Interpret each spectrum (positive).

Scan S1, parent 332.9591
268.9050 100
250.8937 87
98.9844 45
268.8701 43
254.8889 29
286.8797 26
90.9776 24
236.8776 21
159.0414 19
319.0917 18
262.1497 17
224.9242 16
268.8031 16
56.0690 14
Reads as inorganic or metal-containing ion. Retention 164 s. Energy setting: 30.

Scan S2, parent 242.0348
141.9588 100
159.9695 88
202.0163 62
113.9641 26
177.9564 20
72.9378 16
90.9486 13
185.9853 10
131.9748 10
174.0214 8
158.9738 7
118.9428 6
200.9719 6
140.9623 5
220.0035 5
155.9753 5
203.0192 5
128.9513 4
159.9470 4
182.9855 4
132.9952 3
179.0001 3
Reads as inorganic or metal-containing ion. Retention 166 s. Energy setting: 30.

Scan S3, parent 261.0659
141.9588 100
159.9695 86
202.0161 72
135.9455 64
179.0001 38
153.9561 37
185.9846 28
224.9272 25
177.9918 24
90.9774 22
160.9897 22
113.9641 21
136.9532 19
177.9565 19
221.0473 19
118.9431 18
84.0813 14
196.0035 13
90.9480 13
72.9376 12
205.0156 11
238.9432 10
Likely iron adduct ion: FeC9H19NO4+. Retention 166 s. Energy setting: 30.

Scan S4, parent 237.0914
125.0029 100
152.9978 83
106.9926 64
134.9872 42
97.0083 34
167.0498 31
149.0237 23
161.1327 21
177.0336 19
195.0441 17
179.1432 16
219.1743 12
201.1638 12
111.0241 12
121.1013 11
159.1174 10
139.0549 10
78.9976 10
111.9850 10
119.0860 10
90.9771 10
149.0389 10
Formula: undetermined. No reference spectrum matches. The spectrum may be mixed. Retention 168 s. Energy setting: 30.

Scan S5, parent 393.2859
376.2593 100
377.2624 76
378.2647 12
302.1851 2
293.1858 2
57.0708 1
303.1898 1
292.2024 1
Best ion formula, uncertain: C21H37N4O3+. Retention 170 s. Energy setting: 30.

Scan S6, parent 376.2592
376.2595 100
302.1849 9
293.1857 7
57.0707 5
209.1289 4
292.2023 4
Ion formula C21H34N3O3+; adduct and structure open. Retention 170 s. Energy setting: 30.

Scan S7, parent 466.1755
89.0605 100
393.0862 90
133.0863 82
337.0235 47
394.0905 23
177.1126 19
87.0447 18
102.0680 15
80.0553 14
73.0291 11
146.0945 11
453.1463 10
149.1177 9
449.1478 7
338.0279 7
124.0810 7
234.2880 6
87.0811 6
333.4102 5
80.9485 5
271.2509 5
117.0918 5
Formula: undetermined. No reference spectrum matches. Retention 170 s. Energy setting: 30.

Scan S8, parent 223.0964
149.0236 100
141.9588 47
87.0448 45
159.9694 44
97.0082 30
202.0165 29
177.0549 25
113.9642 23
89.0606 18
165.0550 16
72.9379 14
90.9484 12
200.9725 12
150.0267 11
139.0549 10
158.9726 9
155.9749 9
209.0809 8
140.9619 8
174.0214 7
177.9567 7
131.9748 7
Ion formula C12H15O4+; adduct and structure open. This scan alone may not settle the call. Much of the strong signal is not assigned to this ion. The spectrum may be mixed. Retention 172 s. Energy setting: 30.

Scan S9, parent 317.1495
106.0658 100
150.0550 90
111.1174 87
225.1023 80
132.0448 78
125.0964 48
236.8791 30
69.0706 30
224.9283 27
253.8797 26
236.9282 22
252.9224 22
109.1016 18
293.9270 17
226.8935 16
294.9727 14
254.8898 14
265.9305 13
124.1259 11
Candidate ion formulas, none certain: C17H21N2O4+ (52% of fragment height). The first would be C17H20N2O4 as [M+H]+. Under C17H21N2O4+: main product ions: 225.1023 C14H13N2O+, 150.0550 C8H8NO2+, 132.0448 C8H6NO+, 125.0964 C8H13O+, 111.1174 C8H15+, 109.1016 C8H13+, 106.0658 C7H8N+, 69.0706 C5H9+. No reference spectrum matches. Retention 173 s. Energy setting: 30.

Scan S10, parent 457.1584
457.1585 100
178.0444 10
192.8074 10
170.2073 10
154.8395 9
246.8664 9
Ion formula C21H26N2NaO8+; adduct and structure open. This ion alone may not settle the call. Retention 180 s. Energy setting: 30.

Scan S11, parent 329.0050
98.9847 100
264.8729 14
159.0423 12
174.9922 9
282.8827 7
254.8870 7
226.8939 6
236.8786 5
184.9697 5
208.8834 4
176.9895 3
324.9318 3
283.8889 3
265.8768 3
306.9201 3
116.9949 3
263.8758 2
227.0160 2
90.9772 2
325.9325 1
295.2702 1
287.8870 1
Reads as inorganic or metal-containing ion. Retention 184 s. Energy setting: 30.

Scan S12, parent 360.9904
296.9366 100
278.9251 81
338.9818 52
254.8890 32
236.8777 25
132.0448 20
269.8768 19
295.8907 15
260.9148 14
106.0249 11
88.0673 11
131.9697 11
Reads as inorganic or metal-containing ion. Retention 184 s. Energy setting: 30.

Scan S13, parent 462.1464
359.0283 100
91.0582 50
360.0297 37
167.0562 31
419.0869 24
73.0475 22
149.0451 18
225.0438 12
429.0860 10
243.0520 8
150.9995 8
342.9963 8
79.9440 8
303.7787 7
Reads as siloxane background ion. Retention 190 s. Energy setting: 30.

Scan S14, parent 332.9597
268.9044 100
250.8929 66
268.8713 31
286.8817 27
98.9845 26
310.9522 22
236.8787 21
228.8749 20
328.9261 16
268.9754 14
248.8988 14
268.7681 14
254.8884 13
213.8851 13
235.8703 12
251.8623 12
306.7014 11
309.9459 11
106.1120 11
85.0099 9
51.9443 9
Reads as inorganic or metal-containing ion. Retention 191 s. Energy setting: 30.

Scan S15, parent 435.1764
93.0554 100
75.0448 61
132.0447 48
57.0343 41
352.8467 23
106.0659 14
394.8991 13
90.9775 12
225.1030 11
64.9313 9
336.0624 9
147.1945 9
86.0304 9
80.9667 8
Best ion formula, uncertain: C21H27N2O8+. Retention 195 s. Energy setting: 30.
Structure candidates for C21H26N2O8 [M+H]+, most likely first: O=C(Nc1ccc(Cc2ccc(NC(=O)OCC(O)CO)cc2)cc1)OCC(O)CO (in silico) 0.18; none of these 0.82
Annotated peaks: 225.1030 C14H13N2O+; 132.0447 C8H6NO+; 106.0659 C7H8N+; 93.0554 C3H9O3+; 75.0448 C3H7O2+; 57.0343 C3H5O+

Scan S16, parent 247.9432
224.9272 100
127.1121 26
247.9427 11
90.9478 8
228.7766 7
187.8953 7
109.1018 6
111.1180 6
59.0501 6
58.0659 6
Reads as inorganic or metal-containing ion. Retention 199 s. Energy setting: 30.

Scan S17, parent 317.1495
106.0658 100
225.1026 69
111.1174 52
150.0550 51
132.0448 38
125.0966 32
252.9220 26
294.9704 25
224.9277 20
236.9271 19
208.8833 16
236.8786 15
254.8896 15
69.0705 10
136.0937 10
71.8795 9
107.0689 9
Candidate ion formulas, none certain: C17H21N2O4+ (55% of fragment height). The first would be C17H20N2O4 as [M+H]+. Under C17H21N2O4+: assigned ions: 225.1026 C14H13N2O+, 150.0550 C8H8NO2+, 132.0448 C8H6NO+, 125.0966 C8H13O+, 111.1174 C8H15+, 106.0658 C7H8N+, 69.0705 C5H9+. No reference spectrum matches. Retention 206 s. Energy setting: 30.

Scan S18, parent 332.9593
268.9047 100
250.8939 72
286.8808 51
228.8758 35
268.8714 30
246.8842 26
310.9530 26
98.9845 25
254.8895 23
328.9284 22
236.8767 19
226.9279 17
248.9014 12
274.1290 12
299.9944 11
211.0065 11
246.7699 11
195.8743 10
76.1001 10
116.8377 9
Reads as inorganic or metal-containing ion. Retention 214 s. Energy setting: 30.

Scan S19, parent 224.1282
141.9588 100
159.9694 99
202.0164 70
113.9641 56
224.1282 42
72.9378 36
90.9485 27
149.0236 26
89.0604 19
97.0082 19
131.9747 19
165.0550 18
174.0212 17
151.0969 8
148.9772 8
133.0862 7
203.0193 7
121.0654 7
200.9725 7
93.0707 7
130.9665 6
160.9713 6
Best ion formula, uncertain: C12H18NO3+. The call may need more than this one scan. Much of the strong signal is not assigned to this ion. Retention 216 s. Energy setting: 30.

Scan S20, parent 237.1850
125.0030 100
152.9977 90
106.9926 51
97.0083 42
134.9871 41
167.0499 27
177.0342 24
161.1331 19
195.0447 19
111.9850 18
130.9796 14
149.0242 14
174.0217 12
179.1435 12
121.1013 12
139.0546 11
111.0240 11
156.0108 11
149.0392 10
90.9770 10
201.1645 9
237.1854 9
Best ion formula, uncertain: C15H25O2+. The call may need more than this one scan. Much of the strong signal is not assigned to this ion. The spectrum may be mixed. Retention 216 s. Energy setting: 30.

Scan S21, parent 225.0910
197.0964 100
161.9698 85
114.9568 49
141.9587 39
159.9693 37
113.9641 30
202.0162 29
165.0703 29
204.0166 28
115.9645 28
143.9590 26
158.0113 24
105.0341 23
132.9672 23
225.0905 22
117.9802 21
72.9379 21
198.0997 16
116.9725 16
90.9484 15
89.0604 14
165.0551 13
Best ion formula, uncertain: C15H13O2+. The call may need more than this one scan. Much of the strong signal is not assigned to this ion. Retention 219 s. Energy setting: 30.

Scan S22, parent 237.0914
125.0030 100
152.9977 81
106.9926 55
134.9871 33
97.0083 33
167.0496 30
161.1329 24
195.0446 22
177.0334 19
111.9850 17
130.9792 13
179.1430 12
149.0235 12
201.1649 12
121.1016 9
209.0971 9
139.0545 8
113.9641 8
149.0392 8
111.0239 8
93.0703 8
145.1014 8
Formula: undetermined. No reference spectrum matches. The spectrum may be mixed. Retention 220 s. Energy setting: 30.

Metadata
Species named by the depositors: Reticulitermes speratus
Acquired on: Q Exactive
Run details: isolate: SQMC_MT552; tissue: Secondary queen midgut content; sex: female; organism: Reticulitermes speratus
